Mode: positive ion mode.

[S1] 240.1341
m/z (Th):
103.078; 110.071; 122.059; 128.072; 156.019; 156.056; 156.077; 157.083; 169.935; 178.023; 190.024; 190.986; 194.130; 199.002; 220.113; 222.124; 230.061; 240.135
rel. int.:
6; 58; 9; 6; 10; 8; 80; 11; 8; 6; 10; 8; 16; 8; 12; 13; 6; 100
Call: Tentatively His-C5:0, CCCCC(=O)NC(Cc1ncc[nH]1)C(=O)O or a related isomer (C11H17N3O3, [M+H]+). Class: Carboxylic acids and derivatives. Confidence 0.58. tR 0.6 min.
Annotated peaks: 110.071 C5H8N3+ loss of C6H10O3 | 156.056 C9H6N3+ loss of C2H12O3 | 156.077 C6H10N3O2+ loss of C5H8O | 194.130 C10H16N3O+ loss of CH2O2 | 222.124 C11H16N3O2+ loss of H2O | 240.135 C11H18N3O3+ precursor
Ranked candidates for C11H17N3O3 [M+H]+: His-C5:0, CCCCC(=O)NC(Cc1ncc[nH]1)C(=O)O 42% | CC(C)CC(=O)NC(Cc1cnc[nH]1)C(=O)O 5% | none of these 53%

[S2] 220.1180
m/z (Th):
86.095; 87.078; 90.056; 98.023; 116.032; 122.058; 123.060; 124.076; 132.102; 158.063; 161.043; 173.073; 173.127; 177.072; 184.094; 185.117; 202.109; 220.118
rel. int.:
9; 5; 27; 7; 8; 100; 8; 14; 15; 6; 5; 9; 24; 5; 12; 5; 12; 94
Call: [M+H]+ of C9H17NO5, probably pantothenic acid, CC(C)(CO)C(O)C(=O)NCCC(=O)O. A better scan would help confirm this. Confidence 0.71. tR 0.6 min.
Annotated peaks: 90.056 C3H8NO2+ loss of C6H10O3 | 98.023 C4H4NO2+ loss of C5H14O3 | 124.076 C7H10NO+ loss of C2H8O4 | 132.102 C6H14NO2+ loss of C3H4O3 | 202.109 C9H16NO4+ loss of H2O | 220.118 C9H18NO5+ precursor
Ranked candidates for C9H17NO5 [M+H]+: pantothenic acid, CC(C)(CO)C(O)C(=O)NCCC(=O)O 71% | 3-[(3,5-dihydroxy-3-methylpentanoyl)amino]propanoic acid, CC(O)(CCO)CC(=O)NCCC(=O)O 3% | none of these 26%

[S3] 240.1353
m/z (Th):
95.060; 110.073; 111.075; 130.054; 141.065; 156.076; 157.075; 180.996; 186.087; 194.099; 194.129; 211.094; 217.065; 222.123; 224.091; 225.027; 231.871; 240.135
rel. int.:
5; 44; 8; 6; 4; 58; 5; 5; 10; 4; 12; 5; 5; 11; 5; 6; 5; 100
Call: Ion C11H18N3O3+, likely [M+H]+ of C11H17N3O3; structure open. A better scan would help confirm this. Confidence 0.88. tR 0.6 min.
Annotated peaks: 95.060 C5H7N2+ loss of C6H11NO3 | 141.065 C6H9N2O2+ loss of C5H9NO | 157.075 C10H9N2+ loss of CH9NO3 | 186.087 C7H12N3O3+ loss of C4H6 | 194.129 C10H16N3O+ loss of CH2O2 | 222.123 C11H16N3O2+ loss of H2O | 240.135 C11H18N3O3+ precursor
Ranked candidates for C11H17N3O3 [M+H]+: His-C5:0, CCCCC(=O)NC(Cc1ncc[nH]1)C(=O)O 30% | CC(C)CC(=O)NC(Cc1cnc[nH]1)C(=O)O 11% | CCC(C)C(=O)NC(Cc1cnc[nH]1)C(=O)O 3% | 3-(1H-imidazol-5-yl)-2-(pentanoylamino)propanoic acid, CCCCC(=O)NC(Cc1cnc[nH]1)C(=O)O (in silico) 3% | none of these 53%

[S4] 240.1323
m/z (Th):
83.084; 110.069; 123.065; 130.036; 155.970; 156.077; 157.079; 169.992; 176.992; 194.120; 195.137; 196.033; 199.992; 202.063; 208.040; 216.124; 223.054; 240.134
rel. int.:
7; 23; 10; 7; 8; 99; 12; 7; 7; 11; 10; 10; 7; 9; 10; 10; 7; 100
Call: Ion C11H18N3O3+, likely [M+H]+ of C11H17N3O3; structure open. A better scan would help confirm this. Confidence 0.87. tR 0.6 min.
Annotated peaks: 156.077 C6H10N3O2+ loss of C5H8O | 240.134 C11H18N3O3+ precursor
Ranked candidates for C11H17N3O3 [M+H]+: His-C5:0, CCCCC(=O)NC(Cc1ncc[nH]1)C(=O)O 10% | CC(C)CC(=O)NC(Cc1cnc[nH]1)C(=O)O 7% | 3-(1H-imidazol-5-yl)-2-(pentanoylamino)propanoic acid, CCCCC(=O)NC(Cc1cnc[nH]1)C(=O)O (in silico) 4% | CCC(C)C(=O)NC(Cc1cnc[nH]1)C(=O)O 4% | none of these 75%

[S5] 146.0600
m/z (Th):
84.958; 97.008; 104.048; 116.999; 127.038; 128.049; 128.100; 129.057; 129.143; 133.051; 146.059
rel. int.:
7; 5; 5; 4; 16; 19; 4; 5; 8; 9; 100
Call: Ion formula C9H8NO+; adduct and structure open. tR 0.7 min.

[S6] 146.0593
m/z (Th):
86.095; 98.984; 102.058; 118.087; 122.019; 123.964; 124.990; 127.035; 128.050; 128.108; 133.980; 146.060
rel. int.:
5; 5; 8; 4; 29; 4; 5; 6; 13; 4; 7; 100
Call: Tentative composition C9H8NO+. A better scan would help confirm this. tR 0.7 min.

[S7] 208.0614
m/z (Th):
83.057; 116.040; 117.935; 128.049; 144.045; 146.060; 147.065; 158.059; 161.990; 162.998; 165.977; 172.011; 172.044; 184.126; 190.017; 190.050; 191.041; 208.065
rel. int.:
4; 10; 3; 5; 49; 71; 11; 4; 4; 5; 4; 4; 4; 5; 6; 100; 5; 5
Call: Tentative composition C10H10NO4+. Confidence 0.90. tR 0.7 min.
Annotated peaks: 128.049 C9H6N+ loss of CH4O4 | 144.045 C9H6NO+ loss of CH2O2 + H2O | 146.060 C9H8NO+ loss of CH2O3 | 190.050 C10H8NO3+ loss of H2O

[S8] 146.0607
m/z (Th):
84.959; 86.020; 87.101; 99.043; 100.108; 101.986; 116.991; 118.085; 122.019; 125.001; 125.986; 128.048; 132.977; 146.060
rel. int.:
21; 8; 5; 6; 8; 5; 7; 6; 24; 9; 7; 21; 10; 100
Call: Tentative composition C9H8NO+. A better scan would help confirm this. tR 0.7 min.

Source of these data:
Species: Homo sapiens
Mass spectrometer: impact
Study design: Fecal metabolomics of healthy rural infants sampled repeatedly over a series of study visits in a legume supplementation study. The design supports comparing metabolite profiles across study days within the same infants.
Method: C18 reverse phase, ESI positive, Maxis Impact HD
Material: feces
Clinical group: healthy
Time: day 18
Extract: ethanol-water (9:1)
Study: Malawi Legume Study
Keywords: Stool, metabolomics
